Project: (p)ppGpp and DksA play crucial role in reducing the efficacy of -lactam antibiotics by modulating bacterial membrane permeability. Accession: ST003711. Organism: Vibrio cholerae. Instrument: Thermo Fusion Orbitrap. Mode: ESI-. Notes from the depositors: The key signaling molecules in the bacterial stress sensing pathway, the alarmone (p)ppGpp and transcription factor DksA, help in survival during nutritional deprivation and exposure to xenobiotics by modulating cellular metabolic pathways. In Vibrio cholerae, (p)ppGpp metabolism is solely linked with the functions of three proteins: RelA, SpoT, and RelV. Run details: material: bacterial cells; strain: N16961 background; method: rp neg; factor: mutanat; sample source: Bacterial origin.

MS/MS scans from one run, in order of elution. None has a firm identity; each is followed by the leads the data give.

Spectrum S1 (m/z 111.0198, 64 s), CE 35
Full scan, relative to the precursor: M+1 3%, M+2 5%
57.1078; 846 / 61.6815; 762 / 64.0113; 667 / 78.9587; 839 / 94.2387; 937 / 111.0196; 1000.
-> Composition C4H3N2O2-; not identified further. May be an in-source fragment. Much of the strong signal is not assigned to this ion.

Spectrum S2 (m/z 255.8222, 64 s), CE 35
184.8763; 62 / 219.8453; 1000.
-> Likely inorganic or metal-containing ion.

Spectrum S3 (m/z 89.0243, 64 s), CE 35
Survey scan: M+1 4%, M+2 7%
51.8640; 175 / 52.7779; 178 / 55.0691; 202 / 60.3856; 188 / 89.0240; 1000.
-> Tentative composition C3H5O3-. This scan alone may not settle the call.

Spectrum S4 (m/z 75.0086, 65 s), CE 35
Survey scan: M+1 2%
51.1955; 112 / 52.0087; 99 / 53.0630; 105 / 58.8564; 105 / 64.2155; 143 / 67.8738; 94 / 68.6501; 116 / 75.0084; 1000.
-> Composition C2H3O3-; not identified further. This scan alone may not settle the call.

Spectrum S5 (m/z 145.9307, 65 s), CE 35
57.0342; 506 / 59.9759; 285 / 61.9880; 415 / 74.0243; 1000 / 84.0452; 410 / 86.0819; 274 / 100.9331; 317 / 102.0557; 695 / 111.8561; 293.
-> Likely inorganic or metal-containing ion. This scan alone may not settle the call.

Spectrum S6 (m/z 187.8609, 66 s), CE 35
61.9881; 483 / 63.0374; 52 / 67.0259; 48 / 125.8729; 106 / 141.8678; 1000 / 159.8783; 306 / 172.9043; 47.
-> Likely inorganic or metal-containing ion. This scan alone may not settle the call.

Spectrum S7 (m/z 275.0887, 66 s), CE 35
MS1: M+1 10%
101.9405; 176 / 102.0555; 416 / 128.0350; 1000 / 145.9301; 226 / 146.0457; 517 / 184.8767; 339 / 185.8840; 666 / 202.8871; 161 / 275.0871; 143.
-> Tentatively .gamma.-Glutamyl-L-glutamic Acid, NC(CCC(=O)NC(CCC(=O)O)C(=O)O)C(=O)O (C10H16N2O7, [M-H]-). Class: Carboxylic acids and derivatives.
Ranked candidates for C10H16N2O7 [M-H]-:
- .gamma.-Glutamyl-L-glutamic Acid, NC(CCC(=O)NC(CCC(=O)O)C(=O)O)C(=O)O 67%
- Glu-glu, NC(CCC(=O)O)C(=O)NC(CCC(=O)O)C(=O)O 24%
- not listed 9%
Annotated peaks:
- 102.0555 = C4H8NO2-
- 128.0350 = C5H6NO3-
- 146.0457 = C5H8NO4-
- 275.0871 = C10H15N2O7- precursor

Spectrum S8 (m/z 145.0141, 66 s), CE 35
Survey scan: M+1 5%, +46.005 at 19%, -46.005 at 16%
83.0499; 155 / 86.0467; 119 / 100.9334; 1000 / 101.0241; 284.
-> Tentative composition C5H5O5-. This scan alone may not settle the call. Much of the strong signal is not assigned to this ion.

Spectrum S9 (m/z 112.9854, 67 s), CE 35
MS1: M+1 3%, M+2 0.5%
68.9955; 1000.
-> Likely Trifluoroacetic acid, O=C(O)C(F)(F)F (C2HF3O2, [M-H]-). Class: Carboxylic acids and derivatives. This scan alone may not settle the call.
Ranked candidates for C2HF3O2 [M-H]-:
- Trifluoroacetic acid, O=C(O)C(F)(F)F 77%
- not listed 23%
Annotated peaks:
- 68.9955 = CF3- (loss of CO2)

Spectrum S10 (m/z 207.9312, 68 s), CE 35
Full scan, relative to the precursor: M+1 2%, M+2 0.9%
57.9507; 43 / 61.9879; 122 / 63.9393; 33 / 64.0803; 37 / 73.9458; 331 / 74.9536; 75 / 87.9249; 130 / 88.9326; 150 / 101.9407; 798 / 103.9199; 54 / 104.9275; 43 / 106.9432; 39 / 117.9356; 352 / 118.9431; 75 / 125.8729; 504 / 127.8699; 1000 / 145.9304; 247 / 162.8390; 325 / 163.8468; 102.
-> Likely inorganic or metal-containing ion.

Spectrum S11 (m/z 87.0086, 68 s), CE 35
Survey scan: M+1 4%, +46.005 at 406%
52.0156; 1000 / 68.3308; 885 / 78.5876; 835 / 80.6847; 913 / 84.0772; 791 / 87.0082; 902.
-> Tentative composition C3H3O3-. This ion alone may not settle the call. Much of the strong signal is not assigned to this ion.

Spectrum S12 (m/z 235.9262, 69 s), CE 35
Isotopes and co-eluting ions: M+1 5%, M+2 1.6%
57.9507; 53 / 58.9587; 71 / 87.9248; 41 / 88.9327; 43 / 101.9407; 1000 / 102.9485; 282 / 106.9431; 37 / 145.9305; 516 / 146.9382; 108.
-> Likely inorganic or metal-containing ion.

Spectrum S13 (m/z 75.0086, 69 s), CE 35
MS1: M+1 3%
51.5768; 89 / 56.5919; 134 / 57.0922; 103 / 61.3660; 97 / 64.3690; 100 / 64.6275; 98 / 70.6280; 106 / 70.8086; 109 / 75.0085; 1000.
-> Composition C2H3O3-; not identified further. This scan alone may not settle the call.

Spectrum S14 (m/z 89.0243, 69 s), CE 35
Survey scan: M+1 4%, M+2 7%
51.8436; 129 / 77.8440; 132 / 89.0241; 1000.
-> Tentative composition C3H5O3-. This scan alone may not settle the call.

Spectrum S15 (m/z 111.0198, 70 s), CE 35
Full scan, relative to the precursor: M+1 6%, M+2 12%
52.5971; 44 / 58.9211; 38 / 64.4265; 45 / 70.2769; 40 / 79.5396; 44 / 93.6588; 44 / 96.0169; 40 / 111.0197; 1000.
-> Composition C4H3N2O2-; not identified further. May be an in-source fragment.

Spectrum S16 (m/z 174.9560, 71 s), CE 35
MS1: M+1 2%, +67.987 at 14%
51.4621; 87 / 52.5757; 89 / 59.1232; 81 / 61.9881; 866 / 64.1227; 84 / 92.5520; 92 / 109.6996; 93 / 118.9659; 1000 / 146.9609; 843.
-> Likely inorganic or metal-containing ion.
